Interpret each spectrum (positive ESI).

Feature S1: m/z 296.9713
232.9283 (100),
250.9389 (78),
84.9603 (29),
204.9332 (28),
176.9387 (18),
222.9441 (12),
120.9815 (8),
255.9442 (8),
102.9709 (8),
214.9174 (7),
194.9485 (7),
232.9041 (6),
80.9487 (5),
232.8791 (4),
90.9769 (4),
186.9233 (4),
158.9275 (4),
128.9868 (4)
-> Likely inorganic or metal-containing ion. Estimated probability 0.80. Observed at 65 s.

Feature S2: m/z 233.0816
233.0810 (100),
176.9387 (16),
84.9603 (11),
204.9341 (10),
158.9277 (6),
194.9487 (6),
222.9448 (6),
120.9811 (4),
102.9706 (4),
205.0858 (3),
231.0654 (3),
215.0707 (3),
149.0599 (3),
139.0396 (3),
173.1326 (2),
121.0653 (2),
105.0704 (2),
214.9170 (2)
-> Losses from the precursor: H2O to 215.0707, CO to 205.0858. Fragments with one fitting formula: 139.0396 C7H7O3+, 121.0653 C8H9O+, 105.0704 C8H9+. Observed at 93 s.

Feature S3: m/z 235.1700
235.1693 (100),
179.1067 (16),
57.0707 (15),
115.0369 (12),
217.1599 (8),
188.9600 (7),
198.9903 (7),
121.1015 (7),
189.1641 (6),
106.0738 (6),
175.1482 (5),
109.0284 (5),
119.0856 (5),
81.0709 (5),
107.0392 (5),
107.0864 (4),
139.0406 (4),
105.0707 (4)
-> C15H23O2+; most likely C15H22O2 as [M+H]+. No structure assigned. Estimated probability 0.77. Observed at 103 s.
Peak formulas, by exact mass: 57.0707 = C4H9+; 81.0709 = C6H9+; 105.0707 = C8H9+; 107.0864 = C8H11+; 109.0284 = C6H5O2+; 119.0856 = C9H11+; 121.1015 = C9H13+; 175.1482 = C13H19+; 179.1067 = C11H15O2+; 189.1641 = C14H21+; 217.1599 = C15H21O+; 235.1693 = C15H23O2+ (precursor)
Chance of each structure for C15H22O2 [M+H]+: 0.09 3,5-Ditert-butyl-4-hydroxybenzaldehyde, CC(C)(C)c1cc(C=O)cc(C(C)(C)C)c1O; 0.03 4-[(4-tert-butylcyclohexen-1-yl)methyl]-2H-furan-5-one, CC(C)(C)C1CC=C(CC2=CCOC2=O)CC1; 0.88 something else

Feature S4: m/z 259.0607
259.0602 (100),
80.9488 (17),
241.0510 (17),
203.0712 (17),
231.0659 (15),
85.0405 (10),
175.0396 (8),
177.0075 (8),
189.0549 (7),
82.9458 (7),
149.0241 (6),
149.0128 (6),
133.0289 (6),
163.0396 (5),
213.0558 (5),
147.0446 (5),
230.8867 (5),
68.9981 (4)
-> The ion is C14H11O5+. Estimated probability 0.97. Observed at 134 s.
Peak formulas, by exact mass: 68.9981 = C3HO2+; 133.0289 = C8H5O2+; 147.0446 = C9H7O2+; 149.0241 = C8H5O3+; 163.0396 = C9H7O3+; 175.0396 = C10H7O3+; 189.0549 = C11H9O3+; 203.0712 = C12H11O3+; 213.0558 = C13H9O3+; 231.0659 = C13H11O4+; 241.0510 = C14H9O4+; 259.0602 = C14H11O5+ (precursor)

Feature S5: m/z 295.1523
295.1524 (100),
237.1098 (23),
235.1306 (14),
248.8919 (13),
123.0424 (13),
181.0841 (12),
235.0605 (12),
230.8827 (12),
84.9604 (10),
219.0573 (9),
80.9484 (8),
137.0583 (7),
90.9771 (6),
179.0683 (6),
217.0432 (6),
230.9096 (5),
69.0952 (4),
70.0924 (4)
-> Ion formula probably C14H24NaO5+. Observed at 141 s.

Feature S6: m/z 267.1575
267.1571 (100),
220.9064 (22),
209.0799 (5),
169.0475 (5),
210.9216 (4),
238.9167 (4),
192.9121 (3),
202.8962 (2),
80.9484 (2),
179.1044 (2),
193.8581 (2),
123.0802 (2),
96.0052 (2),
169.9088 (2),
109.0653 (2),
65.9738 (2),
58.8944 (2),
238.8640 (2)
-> The ion is C13H24NaO4+. This scan alone may not settle the call. Observed at 142 s.

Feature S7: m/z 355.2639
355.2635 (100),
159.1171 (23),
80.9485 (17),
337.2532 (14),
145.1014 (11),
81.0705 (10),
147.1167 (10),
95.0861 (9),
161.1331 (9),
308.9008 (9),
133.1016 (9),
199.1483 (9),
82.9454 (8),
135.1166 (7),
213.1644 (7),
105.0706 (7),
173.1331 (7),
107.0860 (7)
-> C24H35O2+; most likely C24H38O4 as [M+H-2H2O]+. No structure assigned. Class: Steroids and steroid derivatives. Estimated probability 0.82. Observed at 148 s.
Peak formulas, by exact mass: 81.0705 = C6H9+; 95.0861 = C7H11+; 105.0706 = C8H9+; 107.0860 = C8H11+; 133.1016 = C10H13+; 135.1166 = C10H15+; 145.1014 = C11H13+; 147.1167 = C11H15+; 159.1171 = C12H15+; 161.1331 = C12H17+; 173.1331 = C13H17+; 199.1483 = C15H19+; 213.1644 = C16H21+; 337.2532 = C24H33O+; 355.2635 = C24H35O2+ (precursor)
Chance of each structure for C24H38O4 [M+H-2H2O]+: 0.22 CC(CCC(=O)O)C1CCC2C3CC(=O)C4CC(O)CCC4(C)C3CCC12C; 0.10 3a,7k-chenodeoxy-cholic-acid, CC(CCC(=O)O)C1CCC2C3C(=O)CC4CC(O)CCC4(C)C3CCC12C; 0.68 something else

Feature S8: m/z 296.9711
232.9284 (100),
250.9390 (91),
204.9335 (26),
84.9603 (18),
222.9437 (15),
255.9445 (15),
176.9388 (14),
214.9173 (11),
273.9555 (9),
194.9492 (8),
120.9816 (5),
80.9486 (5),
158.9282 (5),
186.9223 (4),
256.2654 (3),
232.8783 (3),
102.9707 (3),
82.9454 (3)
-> Likely inorganic or metal-containing ion. Estimated probability 0.80. Observed at 156 s.

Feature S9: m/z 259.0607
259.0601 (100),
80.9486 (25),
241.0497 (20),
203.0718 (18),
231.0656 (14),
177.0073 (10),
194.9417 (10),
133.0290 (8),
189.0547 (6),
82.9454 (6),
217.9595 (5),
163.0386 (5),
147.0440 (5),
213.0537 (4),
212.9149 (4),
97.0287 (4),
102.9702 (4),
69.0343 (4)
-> The ion is C14H11O5+. Estimated probability 0.97. Observed at 156 s.
Peak formulas, by exact mass: 69.0343 = C4H5O+; 97.0287 = C5H5O2+; 133.0290 = C8H5O2+; 147.0440 = C9H7O2+; 163.0386 = C9H7O3+; 189.0547 = C11H9O3+; 203.0718 = C12H11O3+; 231.0656 = C13H11O4+; 241.0497 = C14H9O4+; 259.0601 = C14H11O5+ (precursor)

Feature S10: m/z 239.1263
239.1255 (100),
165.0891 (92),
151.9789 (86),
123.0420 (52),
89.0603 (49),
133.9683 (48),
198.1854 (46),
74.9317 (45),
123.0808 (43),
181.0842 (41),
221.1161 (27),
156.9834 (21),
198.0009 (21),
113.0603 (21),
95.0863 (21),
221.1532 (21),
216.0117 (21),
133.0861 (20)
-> Ion formula probably C11H20NaO4+. The call may need more than this one scan. Estimated probability 0.50. Observed at 160 s.
Peak formulas, by exact mass: 89.0603 = C4H9O2+; 95.0863 = C7H11+; 113.0603 = C6H9O2+; 123.0420 = C5H8NaO2+; 123.0808 = C8H11O+; 133.0861 = C6H13O3+; 165.0891 = C8H14NaO2+; 181.0842 = C8H14NaO3+; 221.1161 = C11H18NaO3+; 239.1255 = C11H20NaO4+ (precursor)

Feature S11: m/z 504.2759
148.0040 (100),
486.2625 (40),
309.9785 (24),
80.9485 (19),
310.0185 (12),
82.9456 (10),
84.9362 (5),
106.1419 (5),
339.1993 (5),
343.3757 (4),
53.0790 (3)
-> Candidate ion formulas, none certain: C31H38NO5+, score 0.77. Observed at 192 s.

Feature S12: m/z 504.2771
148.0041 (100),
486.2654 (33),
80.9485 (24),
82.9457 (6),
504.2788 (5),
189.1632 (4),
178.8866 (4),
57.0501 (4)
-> C26H43NNaO5S+; most likely C26H43NO5S as [M+Na]+. No structure assigned. Class: Steroids and steroid derivatives. Estimated probability 0.81. Observed at 230 s.
Peak formulas, by exact mass: 189.1632 = C14H21+; 486.2654 = C26H41NNaO4S+; 504.2788 = C26H43NNaO5S+ (precursor)

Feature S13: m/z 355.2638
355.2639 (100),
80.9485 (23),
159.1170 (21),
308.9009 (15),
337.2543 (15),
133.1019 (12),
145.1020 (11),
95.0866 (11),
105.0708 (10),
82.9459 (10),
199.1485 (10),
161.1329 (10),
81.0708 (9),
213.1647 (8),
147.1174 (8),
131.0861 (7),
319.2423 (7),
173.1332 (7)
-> The ion is C24H35O2+. Class: Steroids and steroid derivatives. Estimated probability 0.99. Observed at 232 s.
Peak formulas, by exact mass: 81.0708 = C6H9+; 95.0866 = C7H11+; 105.0708 = C8H9+; 131.0861 = C10H11+; 133.1019 = C10H13+; 145.1020 = C11H13+; 147.1174 = C11H15+; 159.1170 = C12H15+; 161.1329 = C12H17+; 173.1332 = C13H17+; 199.1485 = C15H19+; 213.1647 = C16H21+; 319.2423 = C24H31+; 337.2543 = C24H33O+; 355.2639 = C24H35O2+ (precursor)

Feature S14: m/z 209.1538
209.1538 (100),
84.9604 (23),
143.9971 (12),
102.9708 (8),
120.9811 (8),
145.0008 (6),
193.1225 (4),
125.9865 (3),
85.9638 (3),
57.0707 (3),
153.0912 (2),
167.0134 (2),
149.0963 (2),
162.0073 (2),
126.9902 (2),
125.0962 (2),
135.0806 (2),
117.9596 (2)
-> Ion formula probably C13H21O2+. The call may need more than this one scan. Observed at 255 s.

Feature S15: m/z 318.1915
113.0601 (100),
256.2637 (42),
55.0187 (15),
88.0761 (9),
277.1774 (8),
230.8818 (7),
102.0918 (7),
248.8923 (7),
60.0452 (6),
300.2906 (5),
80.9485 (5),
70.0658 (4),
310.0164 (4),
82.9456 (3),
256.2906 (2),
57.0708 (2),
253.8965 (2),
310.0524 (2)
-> Ion formula probably C15H28NO6+. Estimated probability 0.87. Observed at 255 s.
Peak formulas, by exact mass: 55.0187 = C3H3O+; 60.0452 = C2H6NO+; 70.0658 = C4H8N+; 88.0761 = C4H10NO+; 102.0918 = C5H12NO+; 113.0601 = C6H9O2+

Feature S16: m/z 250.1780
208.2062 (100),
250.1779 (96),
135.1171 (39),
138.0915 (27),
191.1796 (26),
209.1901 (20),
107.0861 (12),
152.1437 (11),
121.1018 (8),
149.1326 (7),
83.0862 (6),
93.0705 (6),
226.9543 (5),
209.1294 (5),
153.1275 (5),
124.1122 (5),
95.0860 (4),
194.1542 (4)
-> Ion formula probably C13H25NNaO2+. Another ion of the same compound would help confirm this. Observed at 262 s.

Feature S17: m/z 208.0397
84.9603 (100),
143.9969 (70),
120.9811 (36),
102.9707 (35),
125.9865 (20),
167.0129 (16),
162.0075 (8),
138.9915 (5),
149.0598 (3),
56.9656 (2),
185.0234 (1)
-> Probably not a sample metabolite as such: calcium adduct ion, CaC7H10N3O2+. Estimated probability 0.80. Observed at 270 s.

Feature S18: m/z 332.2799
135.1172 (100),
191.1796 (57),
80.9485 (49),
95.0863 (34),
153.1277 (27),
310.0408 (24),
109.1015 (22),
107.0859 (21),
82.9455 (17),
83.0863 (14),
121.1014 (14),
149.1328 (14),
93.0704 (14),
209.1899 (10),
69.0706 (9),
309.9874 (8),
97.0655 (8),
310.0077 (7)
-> C18H38NO4+; most likely C18H34O4 as [M+NH4]+. No structure assigned. Estimated probability 0.85. Observed at 279 s.
Peak formulas, by exact mass: 69.0706 = C5H9+; 83.0863 = C6H11+; 93.0704 = C7H9+; 95.0863 = C7H11+; 97.0655 = C6H9O+; 107.0859 = C8H11+; 109.1015 = C8H13+; 121.1014 = C9H13+; 135.1172 = C10H15+; 149.1328 = C11H17+; 153.1277 = C10H17O+
Chance of each structure for C18H34O4 [M+NH4]+: 0.29 CC(C)CC(C)(C#CC(C)(CC(C)C)OCCO)OCCO; 0.71 something else

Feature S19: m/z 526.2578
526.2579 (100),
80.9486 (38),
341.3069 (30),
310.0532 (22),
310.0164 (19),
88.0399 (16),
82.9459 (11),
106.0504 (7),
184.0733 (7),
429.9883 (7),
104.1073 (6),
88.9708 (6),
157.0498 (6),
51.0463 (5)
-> Fragments with one fitting formula: 106.0504 C3H8NO3+, 104.1073 C5H14NO+, 88.0399 C3H6NO2+. Commonly read as 104.1073 (choline), though other structures fit. Observed at 283 s.

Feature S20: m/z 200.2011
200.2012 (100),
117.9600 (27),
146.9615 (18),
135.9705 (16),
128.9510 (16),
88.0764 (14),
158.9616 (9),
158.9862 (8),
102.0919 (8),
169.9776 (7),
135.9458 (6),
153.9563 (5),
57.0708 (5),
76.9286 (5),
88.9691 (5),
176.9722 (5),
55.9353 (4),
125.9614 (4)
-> C12H26NO+; most likely C12H25NO as [M+H]+. No structure assigned. Observed at 300 s.

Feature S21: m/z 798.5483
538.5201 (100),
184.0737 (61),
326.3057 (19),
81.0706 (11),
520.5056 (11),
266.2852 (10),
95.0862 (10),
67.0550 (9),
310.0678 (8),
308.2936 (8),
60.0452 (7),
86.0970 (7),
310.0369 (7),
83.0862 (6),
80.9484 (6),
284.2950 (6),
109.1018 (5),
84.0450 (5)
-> Tentatively the lipid PI-Cer 34:0;O3 (C40H80NO12P, [M+H]+). This scan alone may not settle the call. Estimated probability 0.64. Observed at 302 s.
Peak formulas, by exact mass: 60.0452 = C2H6NO+; 67.0550 = C5H7+; 81.0706 = C6H9+; 83.0862 = C6H11+; 84.0450 = C4H6NO+; 86.0970 = C5H12N+; 95.0862 = C7H11+; 109.1018 = C8H13+; 184.0737 = C5H15NO4P+; 266.2852 = C18H36N+; 284.2950 = C18H38NO+; 326.3057 = C20H40NO2+; 538.5201 = C34H68NO3+

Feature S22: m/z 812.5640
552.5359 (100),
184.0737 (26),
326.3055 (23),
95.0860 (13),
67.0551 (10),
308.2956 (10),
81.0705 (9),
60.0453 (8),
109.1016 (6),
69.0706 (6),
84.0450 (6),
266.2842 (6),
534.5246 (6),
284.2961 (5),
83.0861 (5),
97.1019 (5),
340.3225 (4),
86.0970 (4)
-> Tentatively the lipid PI-Cer 35:0;O3 (C41H82NO12P, [M+H]+). Estimated probability 0.55. Observed at 308 s.
Peak formulas, by exact mass: 60.0453 = C2H6NO+; 67.0551 = C5H7+; 69.0706 = C5H9+; 81.0705 = C6H9+; 83.0861 = C6H11+; 84.0450 = C4H6NO+; 95.0860 = C7H11+; 97.1019 = C7H13+; 109.1016 = C8H13+; 184.0737 = C5H15NO4P+; 266.2842 = C18H36N+; 284.2961 = C18H38NO+; 308.2956 = C20H38NO+; 326.3055 = C20H40NO2+; 534.5246 = C35H68NO2+; 552.5359 = C35H70NO3+

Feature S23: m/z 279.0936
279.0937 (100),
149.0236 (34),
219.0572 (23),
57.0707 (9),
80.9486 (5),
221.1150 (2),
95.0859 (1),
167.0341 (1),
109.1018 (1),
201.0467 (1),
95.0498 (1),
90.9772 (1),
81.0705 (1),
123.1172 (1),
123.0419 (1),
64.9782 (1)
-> The ion is C18H16OP+. Observed at 312 s.

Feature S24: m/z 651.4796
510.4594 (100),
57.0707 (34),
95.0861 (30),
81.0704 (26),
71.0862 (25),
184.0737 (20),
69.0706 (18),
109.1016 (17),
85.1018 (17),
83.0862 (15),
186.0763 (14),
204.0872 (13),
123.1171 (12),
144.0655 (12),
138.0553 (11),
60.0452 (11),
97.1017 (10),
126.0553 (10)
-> Ion formula probably C34H69NO8P+. Class: Glycerophospholipids. The selected precursor is its M+1 isotope peak. Estimated probability 0.84. Observed at 321 s.

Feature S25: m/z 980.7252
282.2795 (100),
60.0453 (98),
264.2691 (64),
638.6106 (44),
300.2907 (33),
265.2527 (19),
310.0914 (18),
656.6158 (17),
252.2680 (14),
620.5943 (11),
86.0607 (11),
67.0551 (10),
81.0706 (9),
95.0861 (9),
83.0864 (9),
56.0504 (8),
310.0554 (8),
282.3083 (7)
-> Tentatively CCCCCCCCCCCCCCCCCCCCC(O)C(=O)NC(COC1OC(CO)C(O)C(O)C1OC1OC(CO)C(O)C(O)C1O)C(O)C(O)CCCCCCCCCCCCCC or a related isomer (C52H101NO15, [M+H]+). Estimated probability 0.50. Observed at 331 s.
Peak formulas, by exact mass: 56.0504 = C3H6N+; 60.0453 = C2H6NO+; 67.0551 = C5H7+; 81.0706 = C6H9+; 83.0864 = C6H11+; 86.0607 = C4H8NO+; 95.0861 = C7H11+; 252.2680 = C17H34N+; 264.2691 = C18H34N+; 265.2527 = C18H33O+; 282.2795 = C18H36NO+; 300.2907 = C18H38NO2+; 310.0554 = C13H12NO8+; 310.0914 = C14H16NO7+; 638.6106 = C40H80NO4+

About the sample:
Acquired on: Q Exactive
Run type: blank
Dataset: ApoE KO additional experiments with bile acids
